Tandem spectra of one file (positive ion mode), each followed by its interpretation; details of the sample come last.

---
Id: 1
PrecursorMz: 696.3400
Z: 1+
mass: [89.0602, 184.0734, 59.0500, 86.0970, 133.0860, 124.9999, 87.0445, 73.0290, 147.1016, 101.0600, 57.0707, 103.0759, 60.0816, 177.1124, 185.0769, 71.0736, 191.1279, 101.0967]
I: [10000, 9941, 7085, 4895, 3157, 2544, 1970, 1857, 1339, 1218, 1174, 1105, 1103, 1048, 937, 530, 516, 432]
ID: Small ions: 89.0602 C4H9O2+, 87.0445 C4H7O2+, 86.0970 C5H12N+, 73.0290 C3H5O2+, 60.0816 C3H10N+, 59.0500 C3H7O+, 57.0707 C4H9+. Commonly read as 89.0602 (polyethylene glycol unit), though other structures fit. Formula: undetermined. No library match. Retention time: 8.6 min.

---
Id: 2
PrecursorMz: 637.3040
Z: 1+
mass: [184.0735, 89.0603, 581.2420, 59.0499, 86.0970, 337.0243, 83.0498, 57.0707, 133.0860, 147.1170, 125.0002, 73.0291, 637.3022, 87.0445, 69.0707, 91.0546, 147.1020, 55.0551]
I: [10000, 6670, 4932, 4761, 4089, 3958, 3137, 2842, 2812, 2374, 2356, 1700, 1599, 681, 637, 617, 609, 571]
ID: Precursor loses C4H8 to 581.2420. Small ions: 147.1170 C11H15+, 91.0546 C7H7+, 89.0603 C4H9O2+, 87.0445 C4H7O2+, 86.0970 C5H12N+, 73.0291 C3H5O2+, 69.0707 C5H9+, 59.0499 C3H7O+, 57.0707 C4H9+, 55.0551 C4H7+. Commonly read as 89.0603 (polyethylene glycol unit), though other structures fit. Formula: undetermined. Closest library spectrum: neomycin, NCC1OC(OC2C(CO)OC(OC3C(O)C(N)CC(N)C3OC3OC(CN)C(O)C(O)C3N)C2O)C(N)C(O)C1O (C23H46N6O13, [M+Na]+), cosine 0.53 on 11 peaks; too weak to name it. Retention time: 8.6 min.

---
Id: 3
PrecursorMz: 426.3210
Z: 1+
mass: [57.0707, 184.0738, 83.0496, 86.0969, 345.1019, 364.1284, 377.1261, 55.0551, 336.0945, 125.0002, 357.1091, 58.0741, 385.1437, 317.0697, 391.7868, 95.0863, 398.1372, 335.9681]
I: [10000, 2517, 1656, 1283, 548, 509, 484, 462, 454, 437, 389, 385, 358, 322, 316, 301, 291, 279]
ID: The ion is C24H44NO5+. A better scan would help confirm this. (p = 0.92). Retention time: 8.6 min.
Annotated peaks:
55.0551 C4H7+
57.0707 C4H9+
83.0496 C5H7O+
86.0969 C5H12N+

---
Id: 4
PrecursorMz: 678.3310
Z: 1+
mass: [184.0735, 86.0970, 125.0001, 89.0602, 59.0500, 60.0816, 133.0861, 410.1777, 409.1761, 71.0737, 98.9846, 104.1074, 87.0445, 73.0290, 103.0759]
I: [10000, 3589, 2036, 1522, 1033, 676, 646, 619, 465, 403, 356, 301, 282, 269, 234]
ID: Small ions: 89.0602 C4H9O2+, 86.0970 C5H12N+, 60.0816 C3H10N+, 59.0500 C3H7O+. Commonly read as 89.0602 (polyethylene glycol unit), though other structures fit. Formula: undetermined. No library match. Retention time: 8.6 min.

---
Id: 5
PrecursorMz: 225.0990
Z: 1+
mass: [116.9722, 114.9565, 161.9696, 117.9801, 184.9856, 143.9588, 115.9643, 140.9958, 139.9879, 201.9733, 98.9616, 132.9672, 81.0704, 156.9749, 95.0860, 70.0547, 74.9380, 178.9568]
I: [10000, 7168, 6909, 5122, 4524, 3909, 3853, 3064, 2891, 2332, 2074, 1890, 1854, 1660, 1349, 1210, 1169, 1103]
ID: Likely inorganic or metal-containing ion. A better scan would help confirm this. (p = 0.78). Retention time: 8.6 min.

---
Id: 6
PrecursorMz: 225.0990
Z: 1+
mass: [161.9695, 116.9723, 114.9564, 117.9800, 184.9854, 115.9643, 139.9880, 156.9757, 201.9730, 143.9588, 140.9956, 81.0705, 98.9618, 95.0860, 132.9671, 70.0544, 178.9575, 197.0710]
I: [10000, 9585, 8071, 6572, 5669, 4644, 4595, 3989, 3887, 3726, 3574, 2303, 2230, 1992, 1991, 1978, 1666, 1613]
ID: Likely inorganic or metal-containing ion. A better scan would help confirm this. (p = 0.78). Retention time: 8.6 min.

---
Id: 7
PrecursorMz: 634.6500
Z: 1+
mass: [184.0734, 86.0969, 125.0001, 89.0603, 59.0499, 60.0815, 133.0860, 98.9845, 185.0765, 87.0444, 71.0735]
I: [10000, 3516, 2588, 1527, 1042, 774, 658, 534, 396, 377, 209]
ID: Small ions: 89.0603 C4H9O2+, 86.0969 C5H12N+, 60.0815 C3H10N+, 59.0499 C3H7O+. Commonly read as 89.0603 (polyethylene glycol unit), though other structures fit. Formula: undetermined. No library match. Retention time: 8.6 min.

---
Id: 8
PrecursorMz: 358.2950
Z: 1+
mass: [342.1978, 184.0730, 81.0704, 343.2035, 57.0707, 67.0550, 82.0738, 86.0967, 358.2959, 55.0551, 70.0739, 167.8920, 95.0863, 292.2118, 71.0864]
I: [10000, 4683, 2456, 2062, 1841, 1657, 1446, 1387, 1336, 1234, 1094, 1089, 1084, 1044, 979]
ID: Small ions: 95.0863 C7H11+, 86.0967 C5H12N+, 81.0704 C6H9+, 71.0864 C5H11+, 67.0550 C5H7+, 57.0707 C4H9+, 55.0551 C4H7+. Formula: undetermined. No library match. Retention time: 8.6 min.

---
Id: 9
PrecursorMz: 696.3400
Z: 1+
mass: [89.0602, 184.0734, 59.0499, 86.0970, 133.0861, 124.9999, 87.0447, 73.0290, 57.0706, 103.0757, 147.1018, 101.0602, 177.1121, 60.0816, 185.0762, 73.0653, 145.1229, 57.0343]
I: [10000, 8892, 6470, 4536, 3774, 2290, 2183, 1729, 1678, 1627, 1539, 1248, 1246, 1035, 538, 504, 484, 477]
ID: Small ions: 89.0602 C4H9O2+, 87.0447 C4H7O2+, 86.0970 C5H12N+, 73.0290 C3H5O2+, 60.0816 C3H10N+, 59.0499 C3H7O+, 57.0706 C4H9+. Commonly read as 89.0602 (polyethylene glycol unit), though other structures fit. Formula: undetermined. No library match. Retention time: 8.6 min.

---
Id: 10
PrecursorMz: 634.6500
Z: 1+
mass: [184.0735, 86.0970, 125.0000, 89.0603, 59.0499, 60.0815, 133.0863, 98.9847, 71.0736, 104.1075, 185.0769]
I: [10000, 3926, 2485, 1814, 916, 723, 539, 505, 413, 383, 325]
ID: Small ions: 89.0603 C4H9O2+, 86.0970 C5H12N+, 60.0815 C3H10N+, 59.0499 C3H7O+. Commonly read as 89.0603 (polyethylene glycol unit), though other structures fit. Formula: undetermined. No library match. Retention time: 8.6 min.

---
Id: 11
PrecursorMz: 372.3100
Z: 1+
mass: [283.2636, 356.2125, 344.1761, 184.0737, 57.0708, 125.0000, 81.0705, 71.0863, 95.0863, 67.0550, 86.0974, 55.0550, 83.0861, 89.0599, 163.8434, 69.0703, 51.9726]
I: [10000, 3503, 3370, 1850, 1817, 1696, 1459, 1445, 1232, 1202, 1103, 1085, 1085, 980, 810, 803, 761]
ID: Tentative composition C21H42NO4+. (p = 0.72). Retention time: 8.6 min.
Annotated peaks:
55.0550 C4H7+
57.0708 C4H9+
67.0550 C5H7+
69.0703 C5H9+
71.0863 C5H11+
81.0705 C6H9+
83.0861 C6H11+
86.0974 C5H12N+
95.0863 C7H11+
283.2636 C18H35O2+ (C3H7NO2 lost)

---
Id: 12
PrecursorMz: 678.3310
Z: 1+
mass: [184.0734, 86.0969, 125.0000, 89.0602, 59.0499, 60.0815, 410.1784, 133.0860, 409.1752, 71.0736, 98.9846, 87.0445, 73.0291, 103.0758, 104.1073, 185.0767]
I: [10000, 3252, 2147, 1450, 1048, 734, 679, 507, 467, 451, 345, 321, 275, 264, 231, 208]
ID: Small ions: 89.0602 C4H9O2+, 86.0969 C5H12N+, 60.0815 C3H10N+, 59.0499 C3H7O+. Formula: undetermined. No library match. Retention time: 8.6 min.

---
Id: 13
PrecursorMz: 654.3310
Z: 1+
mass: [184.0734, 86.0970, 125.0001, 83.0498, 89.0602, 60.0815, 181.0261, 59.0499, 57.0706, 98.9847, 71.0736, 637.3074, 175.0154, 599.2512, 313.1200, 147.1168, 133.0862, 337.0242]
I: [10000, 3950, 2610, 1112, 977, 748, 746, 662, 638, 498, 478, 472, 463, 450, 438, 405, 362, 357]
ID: Tentative composition C33H54NO8P2+. A better scan would help confirm this. (p = 0.79). Retention time: 8.6 min.
Annotated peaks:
57.0706 C4H9+
59.0499 C3H7O+
83.0498 C5H7O+
98.9847 H4O4P+
125.0001 C2H6O4P+
147.1168 C11H15+
175.0154 C6H8O4P+
181.0261 C5H10O5P+
184.0734 C5H15NO4P+
313.1200 C15H22O5P+
637.3074 C33H51O8P2+ (NH3 lost)

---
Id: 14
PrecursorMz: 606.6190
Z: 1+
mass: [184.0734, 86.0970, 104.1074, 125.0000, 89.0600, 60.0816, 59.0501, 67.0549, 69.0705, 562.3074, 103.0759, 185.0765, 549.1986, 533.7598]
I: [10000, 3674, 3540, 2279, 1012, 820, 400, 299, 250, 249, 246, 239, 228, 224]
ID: Small ions: 104.1074 C5H14NO+, 89.0600 C4H9O2+, 86.0970 C5H12N+, 60.0816 C3H10N+. Commonly read as 104.1074 (choline), though other structures fit. Formula: undetermined. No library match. Retention time: 8.6 min.

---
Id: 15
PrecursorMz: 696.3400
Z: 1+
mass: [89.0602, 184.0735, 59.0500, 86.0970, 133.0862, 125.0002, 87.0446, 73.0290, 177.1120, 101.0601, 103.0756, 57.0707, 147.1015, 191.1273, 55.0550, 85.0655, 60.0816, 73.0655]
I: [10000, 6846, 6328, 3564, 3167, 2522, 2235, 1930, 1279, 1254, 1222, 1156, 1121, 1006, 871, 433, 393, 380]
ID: Small ions: 89.0602 C4H9O2+, 87.0446 C4H7O2+, 86.0970 C5H12N+, 73.0290 C3H5O2+, 59.0500 C3H7O+, 57.0707 C4H9+, 55.0550 C4H7+. Commonly read as 89.0602 (polyethylene glycol unit), though other structures fit. Candidate ion formulas, none certain: C38H50NO11+ (94% of fragment height). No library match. Retention time: 8.6 min.

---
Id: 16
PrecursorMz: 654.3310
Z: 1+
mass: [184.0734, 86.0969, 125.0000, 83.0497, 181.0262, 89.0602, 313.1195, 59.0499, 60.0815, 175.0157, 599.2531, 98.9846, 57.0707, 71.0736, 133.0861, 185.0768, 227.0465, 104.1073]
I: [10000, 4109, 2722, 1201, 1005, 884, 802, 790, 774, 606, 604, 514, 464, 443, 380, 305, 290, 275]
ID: Tentative composition C33H54NO8P2+. A better scan would help confirm this. (p = 0.78). Retention time: 8.6 min.
Annotated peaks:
57.0707 C4H9+
59.0499 C3H7O+
83.0497 C5H7O+
98.9846 H4O4P+
125.0000 C2H6O4P+
175.0157 C6H8O4P+
181.0262 C5H10O5P+
184.0734 C5H15NO4P+
313.1195 C15H22O5P+

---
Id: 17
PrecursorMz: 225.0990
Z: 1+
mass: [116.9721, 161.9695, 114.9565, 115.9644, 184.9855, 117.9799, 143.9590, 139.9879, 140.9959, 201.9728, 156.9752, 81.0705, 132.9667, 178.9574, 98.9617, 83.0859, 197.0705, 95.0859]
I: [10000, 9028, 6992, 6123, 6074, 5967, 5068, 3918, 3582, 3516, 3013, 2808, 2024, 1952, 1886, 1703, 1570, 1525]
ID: Likely inorganic or metal-containing ion. A better scan would help confirm this. (p = 0.78). Retention time: 8.6 min.

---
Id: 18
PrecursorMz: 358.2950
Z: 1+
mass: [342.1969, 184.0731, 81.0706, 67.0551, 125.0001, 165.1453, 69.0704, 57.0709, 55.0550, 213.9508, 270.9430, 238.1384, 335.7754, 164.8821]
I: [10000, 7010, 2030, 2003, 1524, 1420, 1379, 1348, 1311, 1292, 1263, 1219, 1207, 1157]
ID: Small ions: 81.0706 C6H9+, 69.0704 C5H9+, 67.0551 C5H7+, 57.0709 C4H9+, 55.0550 C4H7+. Formula: undetermined. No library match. Retention time: 8.6 min.

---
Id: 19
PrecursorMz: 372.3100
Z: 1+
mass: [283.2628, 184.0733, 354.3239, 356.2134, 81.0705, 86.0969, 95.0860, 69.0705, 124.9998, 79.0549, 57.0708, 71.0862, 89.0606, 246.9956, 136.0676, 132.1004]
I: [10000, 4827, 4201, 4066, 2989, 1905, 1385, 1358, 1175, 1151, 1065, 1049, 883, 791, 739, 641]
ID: Small ions: 95.0860 C7H11+, 89.0606 C4H9O2+, 86.0969 C5H12N+, 81.0705 C6H9+, 79.0549 C6H7+, 71.0862 C5H11+, 69.0705 C5H9+, 57.0708 C4H9+. Formula: undetermined. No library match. Retention time: 8.6 min.

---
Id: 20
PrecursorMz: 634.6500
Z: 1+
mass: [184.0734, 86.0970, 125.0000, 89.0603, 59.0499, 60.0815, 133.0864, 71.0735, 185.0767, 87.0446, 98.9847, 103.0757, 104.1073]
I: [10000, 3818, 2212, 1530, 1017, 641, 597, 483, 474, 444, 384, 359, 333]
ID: Small ions: 89.0603 C4H9O2+, 86.0970 C5H12N+, 60.0815 C3H10N+, 59.0499 C3H7O+. Commonly read as 89.0603 (polyethylene glycol unit), though other structures fit. Formula: undetermined. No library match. Retention time: 8.6 min.

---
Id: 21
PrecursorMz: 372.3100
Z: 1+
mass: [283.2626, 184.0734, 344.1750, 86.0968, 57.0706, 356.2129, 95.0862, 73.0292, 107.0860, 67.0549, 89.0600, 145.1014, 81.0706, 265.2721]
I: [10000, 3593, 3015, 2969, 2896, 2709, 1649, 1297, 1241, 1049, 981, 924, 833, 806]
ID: Small ions: 145.1014 C11H13+, 107.0860 C8H11+, 95.0862 C7H11+, 89.0600 C4H9O2+, 86.0968 C5H12N+, 81.0706 C6H9+, 73.0292 C3H5O2+, 67.0549 C5H7+, 57.0706 C4H9+. Formula: undetermined. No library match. Retention time: 8.6 min.

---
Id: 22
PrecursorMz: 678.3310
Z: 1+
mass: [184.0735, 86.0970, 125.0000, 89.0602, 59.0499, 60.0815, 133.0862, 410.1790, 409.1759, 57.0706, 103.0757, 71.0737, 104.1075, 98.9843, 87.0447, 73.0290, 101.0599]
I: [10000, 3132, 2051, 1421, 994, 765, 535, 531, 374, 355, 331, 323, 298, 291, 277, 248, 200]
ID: Small ions: 89.0602 C4H9O2+, 86.0970 C5H12N+, 60.0815 C3H10N+, 59.0499 C3H7O+. Formula: undetermined. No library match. Retention time: 8.6 min.

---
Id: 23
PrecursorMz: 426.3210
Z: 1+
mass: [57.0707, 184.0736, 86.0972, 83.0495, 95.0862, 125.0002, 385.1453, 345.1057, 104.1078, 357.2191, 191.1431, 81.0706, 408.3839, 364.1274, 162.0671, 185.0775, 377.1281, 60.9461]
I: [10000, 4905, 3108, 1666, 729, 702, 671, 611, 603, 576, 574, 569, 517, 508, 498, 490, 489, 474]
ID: Small ions: 104.1078 C5H14NO+, 95.0862 C7H11+, 86.0972 C5H12N+, 81.0706 C6H9+, 57.0707 C4H9+. Formula: undetermined. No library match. Retention time: 8.6 min.

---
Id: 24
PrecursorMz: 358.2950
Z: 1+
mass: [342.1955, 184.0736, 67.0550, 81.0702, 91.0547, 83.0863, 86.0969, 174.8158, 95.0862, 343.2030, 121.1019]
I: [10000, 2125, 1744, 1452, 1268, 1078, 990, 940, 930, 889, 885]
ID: The ion is C20H40NO4+. A better scan would help confirm this. Retention time: 8.6 min.

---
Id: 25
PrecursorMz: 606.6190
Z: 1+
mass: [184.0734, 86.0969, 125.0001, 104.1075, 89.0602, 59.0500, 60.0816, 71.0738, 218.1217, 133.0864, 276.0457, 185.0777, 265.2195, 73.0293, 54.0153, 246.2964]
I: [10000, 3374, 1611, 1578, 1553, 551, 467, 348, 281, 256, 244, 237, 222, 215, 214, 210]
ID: Small ions: 104.1075 C5H14NO+, 89.0602 C4H9O2+, 86.0969 C5H12N+, 59.0500 C3H7O+. Commonly read as 104.1075 (choline), 89.0602 (polyethylene glycol unit), though other structures fit. Formula: undetermined. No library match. Retention time: 8.6 min.

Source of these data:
Source: Papio
MS platform: Q Exactive
Preparation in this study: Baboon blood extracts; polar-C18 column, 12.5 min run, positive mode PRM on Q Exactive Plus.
Material: blood
Method: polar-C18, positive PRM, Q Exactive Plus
Study: Massive UTEP BB Pos PRM 04192019
Repository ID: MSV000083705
